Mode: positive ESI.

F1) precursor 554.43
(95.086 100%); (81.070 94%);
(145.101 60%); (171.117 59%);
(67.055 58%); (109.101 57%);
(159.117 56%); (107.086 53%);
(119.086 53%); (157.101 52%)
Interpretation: Small ions: 171.117 C13H15+, 159.117 C12H15+, 157.101 C12H13+, 145.101 C11H13+, 119.086 C9H11+, 109.101 C8H13+, 107.086 C8H11+, 95.086 C7H11+, 81.070 C6H9+, 67.055 C5H7+. No confident formula. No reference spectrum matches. Observed at 5.4 min.

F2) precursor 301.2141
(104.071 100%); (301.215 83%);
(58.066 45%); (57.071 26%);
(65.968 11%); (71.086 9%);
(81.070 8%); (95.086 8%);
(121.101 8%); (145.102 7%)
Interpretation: Small ions: 104.071 C4H10NO2+, 95.086 C7H11+, 81.070 C6H9+, 71.086 C5H11+, 57.071 C4H9+. No confident formula. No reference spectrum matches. Observed at 5.4 min.

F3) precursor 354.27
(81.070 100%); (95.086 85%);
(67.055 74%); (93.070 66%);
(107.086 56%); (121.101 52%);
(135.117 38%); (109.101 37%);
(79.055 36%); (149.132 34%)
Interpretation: Small ions: 149.132 C11H17+, 109.101 C8H13+, 107.086 C8H11+, 95.086 C7H11+, 93.070 C7H9+, 81.070 C6H9+, 79.055 C6H7+, 67.055 C5H7+. No confident formula. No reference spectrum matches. Observed at 5.4 min.

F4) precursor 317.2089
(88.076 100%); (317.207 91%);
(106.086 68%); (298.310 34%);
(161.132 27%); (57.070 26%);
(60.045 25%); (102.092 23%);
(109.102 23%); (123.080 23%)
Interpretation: Small ions: 161.132 C12H17+, 123.080 C8H11O+, 109.102 C8H13+, 106.086 C4H12NO2+, 102.092 C5H12NO+, 88.076 C4H10NO+, 60.045 C2H6NO+, 57.070 C4H9+. No confident formula. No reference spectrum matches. Observed at 5.4 min.

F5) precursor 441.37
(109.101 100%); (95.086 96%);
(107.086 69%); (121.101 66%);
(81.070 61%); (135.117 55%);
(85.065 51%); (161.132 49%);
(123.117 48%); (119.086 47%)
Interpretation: Small ions: 161.132 C12H17+, 119.086 C9H11+, 109.101 C8H13+, 107.086 C8H11+, 95.086 C7H11+, 85.065 C5H9O+, 81.070 C6H9+. No confident formula. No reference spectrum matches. Observed at 5.4 min.

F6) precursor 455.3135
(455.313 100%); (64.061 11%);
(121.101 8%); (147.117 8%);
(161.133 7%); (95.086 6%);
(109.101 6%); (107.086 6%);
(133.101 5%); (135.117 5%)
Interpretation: Small ions: 161.133 C12H17+, 109.101 C8H13+, 107.086 C8H11+, 95.086 C7H11+. No confident formula. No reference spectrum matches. Observed at 5.4 min.

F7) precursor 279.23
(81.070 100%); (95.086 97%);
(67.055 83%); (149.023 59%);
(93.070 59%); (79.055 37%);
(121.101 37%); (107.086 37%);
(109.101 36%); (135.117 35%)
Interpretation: Small ions: 109.101 C8H13+, 79.055 C6H7+, 67.055 C5H7+. No confident formula. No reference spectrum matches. Observed at 5.4 min.

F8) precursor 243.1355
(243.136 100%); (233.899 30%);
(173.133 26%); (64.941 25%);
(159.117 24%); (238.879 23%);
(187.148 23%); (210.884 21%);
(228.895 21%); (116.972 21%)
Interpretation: Small ions: 173.133 C13H17+, 159.117 C12H15+. No confident formula. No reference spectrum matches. Observed at 5.4 min.

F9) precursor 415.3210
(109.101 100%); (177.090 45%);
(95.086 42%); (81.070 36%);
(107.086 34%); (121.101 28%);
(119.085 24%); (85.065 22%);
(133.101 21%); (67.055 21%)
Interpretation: Small ions: 119.085 C9H11+, 109.101 C8H13+, 107.086 C8H11+, 95.086 C7H11+, 85.065 C5H9O+, 81.070 C6H9+, 67.055 C5H7+. No confident formula. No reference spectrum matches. Observed at 5.5 min.

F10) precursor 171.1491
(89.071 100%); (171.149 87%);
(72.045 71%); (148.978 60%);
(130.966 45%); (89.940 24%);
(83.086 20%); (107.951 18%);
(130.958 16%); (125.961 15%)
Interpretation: Small ions: 89.071 C3H9N2O+, 83.086 C6H11+, 72.045 C3H6NO+. No confident formula. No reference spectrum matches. Observed at 5.5 min.

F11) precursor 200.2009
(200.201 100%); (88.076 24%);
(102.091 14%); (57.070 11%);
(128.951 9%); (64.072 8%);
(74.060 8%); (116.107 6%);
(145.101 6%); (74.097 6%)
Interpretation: Small ions: 116.107 C6H14NO+, 102.091 C5H12NO+, 88.076 C4H10NO+, 74.097 C4H12N+, 74.060 C3H8NO+, 57.070 C4H9+. No confident formula. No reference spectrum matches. Observed at 5.5 min.

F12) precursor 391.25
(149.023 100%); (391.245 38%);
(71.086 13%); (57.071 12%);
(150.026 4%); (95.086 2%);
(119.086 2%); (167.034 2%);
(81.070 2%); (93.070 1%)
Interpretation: Small ions: 71.086 C5H11+, 57.071 C4H9+. No confident formula. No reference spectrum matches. Observed at 5.5 min.

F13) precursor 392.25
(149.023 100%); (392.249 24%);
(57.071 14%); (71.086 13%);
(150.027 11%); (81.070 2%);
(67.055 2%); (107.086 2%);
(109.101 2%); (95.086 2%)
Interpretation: Tentative composition C21H36NaO5+. What was isolated is the M+1 isotope of that ion. Estimated probability 0.65. Observed at 5.5 min.

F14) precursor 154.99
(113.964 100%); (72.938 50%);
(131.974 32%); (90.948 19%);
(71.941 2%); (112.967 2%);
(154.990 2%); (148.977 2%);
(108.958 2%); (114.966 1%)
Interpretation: Reads as inorganic or metal-containing ion. Estimated probability 0.80. Observed at 5.5 min.

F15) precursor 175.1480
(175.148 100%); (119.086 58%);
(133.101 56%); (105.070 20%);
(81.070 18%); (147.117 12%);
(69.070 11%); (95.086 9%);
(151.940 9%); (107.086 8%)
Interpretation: Small ions: 119.086 C9H11+, 107.086 C8H11+, 105.070 C8H9+, 95.086 C7H11+, 81.070 C6H9+, 69.070 C5H9+. No confident formula. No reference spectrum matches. Observed at 5.5 min.

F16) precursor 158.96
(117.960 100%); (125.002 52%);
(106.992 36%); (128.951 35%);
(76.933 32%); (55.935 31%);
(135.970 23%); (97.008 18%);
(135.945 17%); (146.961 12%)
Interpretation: Likely calcium adduct ion: CaC4H2NO2Na+. Estimated probability 0.69. Observed at 5.6 min.

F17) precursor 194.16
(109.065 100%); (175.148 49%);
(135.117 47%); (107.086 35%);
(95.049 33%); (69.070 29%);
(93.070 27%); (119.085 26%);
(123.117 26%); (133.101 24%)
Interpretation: No confident formula. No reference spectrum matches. Observed at 5.6 min.

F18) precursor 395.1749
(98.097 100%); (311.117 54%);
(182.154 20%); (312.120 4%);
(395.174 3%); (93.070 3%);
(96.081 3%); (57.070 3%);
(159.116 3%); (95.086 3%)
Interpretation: Small ions: 98.097 C6H12N+. No confident formula. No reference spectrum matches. Observed at 5.6 min.

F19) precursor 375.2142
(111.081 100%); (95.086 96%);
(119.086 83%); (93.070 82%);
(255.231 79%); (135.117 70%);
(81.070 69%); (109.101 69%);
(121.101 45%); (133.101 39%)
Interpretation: Small ions: 119.086 C9H11+, 111.081 C7H11O+, 109.101 C8H13+, 95.086 C7H11+, 93.070 C7H9+, 81.070 C6H9+. No confident formula. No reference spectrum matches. Observed at 5.6 min.

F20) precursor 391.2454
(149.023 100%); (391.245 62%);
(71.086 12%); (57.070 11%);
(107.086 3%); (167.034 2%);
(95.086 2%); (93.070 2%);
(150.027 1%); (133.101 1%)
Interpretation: Small ions: 71.086 C5H11+, 57.070 C4H9+. No confident formula. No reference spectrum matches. Observed at 5.6 min.

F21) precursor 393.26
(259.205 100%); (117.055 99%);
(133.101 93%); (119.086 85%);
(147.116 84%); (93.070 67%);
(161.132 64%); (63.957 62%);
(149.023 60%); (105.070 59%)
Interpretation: Small ions: 161.132 C12H17+, 119.086 C9H11+, 117.055 C5H9O3+, 105.070 C8H9+, 93.070 C7H9+. No confident formula. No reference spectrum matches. Observed at 5.6 min.

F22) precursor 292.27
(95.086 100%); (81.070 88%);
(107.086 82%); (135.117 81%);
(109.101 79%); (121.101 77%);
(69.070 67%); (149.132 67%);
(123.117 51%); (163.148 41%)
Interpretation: Small ions: 81.070 C6H9+, 69.070 C5H9+. No confident formula. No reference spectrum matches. Observed at 5.6 min.

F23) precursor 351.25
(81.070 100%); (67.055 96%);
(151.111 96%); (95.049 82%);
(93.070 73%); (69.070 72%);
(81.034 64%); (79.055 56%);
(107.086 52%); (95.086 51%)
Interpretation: Small ions: 107.086 C8H11+, 95.086 C7H11+, 95.049 C6H7O+, 93.070 C7H9+, 81.070 C6H9+, 81.034 C5H5O+, 79.055 C6H7+, 69.070 C5H9+, 67.055 C5H7+. No confident formula. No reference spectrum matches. Observed at 5.6 min.

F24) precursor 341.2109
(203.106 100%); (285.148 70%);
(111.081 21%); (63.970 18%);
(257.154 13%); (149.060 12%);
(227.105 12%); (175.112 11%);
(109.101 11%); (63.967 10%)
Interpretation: Small ions: 111.081 C7H11O+, 109.101 C8H13+. No confident formula. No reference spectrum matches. Observed at 5.6 min.

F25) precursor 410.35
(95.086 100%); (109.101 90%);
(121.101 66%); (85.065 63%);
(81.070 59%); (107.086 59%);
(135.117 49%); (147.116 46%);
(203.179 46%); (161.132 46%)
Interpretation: Ion formula C29H45O+; adduct and structure open. What was isolated is the M+1 isotope of that ion. Estimated probability 0.97. Observed at 5.7 min.

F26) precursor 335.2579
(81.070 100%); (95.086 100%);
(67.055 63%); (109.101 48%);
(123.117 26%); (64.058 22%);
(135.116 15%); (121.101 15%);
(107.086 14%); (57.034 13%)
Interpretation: Small ions: 109.101 C8H13+, 107.086 C8H11+, 95.086 C7H11+, 81.070 C6H9+, 67.055 C5H7+, 57.034 C3H5O+. No confident formula. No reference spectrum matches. Observed at 5.7 min.

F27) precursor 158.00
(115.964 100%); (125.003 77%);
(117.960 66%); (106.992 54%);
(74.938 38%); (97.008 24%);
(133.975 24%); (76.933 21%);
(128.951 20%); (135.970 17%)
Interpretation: Reads as inorganic or metal-containing ion. A better scan would help confirm this. Estimated probability 0.78. Observed at 5.7 min.

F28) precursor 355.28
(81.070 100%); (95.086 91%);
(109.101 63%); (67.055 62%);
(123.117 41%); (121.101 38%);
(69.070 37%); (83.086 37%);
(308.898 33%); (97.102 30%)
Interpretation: Small ions: 109.101 C8H13+, 97.102 C7H13+, 95.086 C7H11+, 83.086 C6H11+, 81.070 C6H9+, 69.070 C5H9+, 67.055 C5H7+. No confident formula. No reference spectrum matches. Observed at 5.7 min.

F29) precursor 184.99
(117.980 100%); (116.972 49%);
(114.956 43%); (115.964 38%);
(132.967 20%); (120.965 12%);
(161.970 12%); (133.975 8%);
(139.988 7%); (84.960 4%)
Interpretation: Reads as inorganic or metal-containing ion. Estimated probability 0.80. Observed at 5.7 min.

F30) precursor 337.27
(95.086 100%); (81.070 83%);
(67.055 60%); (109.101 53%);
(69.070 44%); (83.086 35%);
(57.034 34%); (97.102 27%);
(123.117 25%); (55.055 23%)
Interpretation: Small ions: 109.101 C8H13+, 97.102 C7H13+, 95.086 C7H11+, 83.086 C6H11+, 81.070 C6H9+, 69.070 C5H9+, 67.055 C5H7+, 55.055 C4H7+. No confident formula. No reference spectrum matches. Observed at 5.7 min.

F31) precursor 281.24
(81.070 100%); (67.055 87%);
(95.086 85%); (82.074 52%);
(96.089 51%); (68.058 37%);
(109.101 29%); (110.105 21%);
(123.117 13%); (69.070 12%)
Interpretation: Small ions: 81.070 C6H9+, 69.070 C5H9+, 67.055 C5H7+. No confident formula. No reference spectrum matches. Observed at 5.7 min.

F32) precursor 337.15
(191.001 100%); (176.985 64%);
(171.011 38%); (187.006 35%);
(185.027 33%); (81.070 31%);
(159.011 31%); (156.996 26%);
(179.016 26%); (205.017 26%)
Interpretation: Small ions: 81.070 C6H9+. No confident formula. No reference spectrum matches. Observed at 5.7 min.

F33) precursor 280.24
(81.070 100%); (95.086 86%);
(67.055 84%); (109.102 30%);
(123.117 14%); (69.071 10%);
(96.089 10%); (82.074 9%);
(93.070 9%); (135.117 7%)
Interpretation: Small ions: 109.102 C8H13+, 95.086 C7H11+, 93.070 C7H9+, 81.070 C6H9+, 69.071 C5H9+, 67.055 C5H7+. No confident formula. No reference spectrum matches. Observed at 5.8 min.

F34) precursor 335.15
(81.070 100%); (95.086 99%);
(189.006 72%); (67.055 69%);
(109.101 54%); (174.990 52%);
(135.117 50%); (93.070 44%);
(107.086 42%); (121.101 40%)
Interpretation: Small ions: 109.101 C8H13+, 107.086 C8H11+, 95.086 C7H11+, 93.070 C7H9+, 81.070 C6H9+, 67.055 C5H7+. No confident formula. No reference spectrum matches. Observed at 5.8 min.

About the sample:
Species: Euphorbiaceae
Acquired on: Q-Exactive Plus
Preparation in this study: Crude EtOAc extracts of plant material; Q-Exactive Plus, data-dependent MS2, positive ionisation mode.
Setting: New Caledonia
Material: plant crude extract
Method: Q-Exactive Plus, ddMS2, positive mode
Extract: ethyl acetate
Dataset: New Caledonian Euphorbiaceae part1
Keywords: euphorbiaceae, new-caledonia
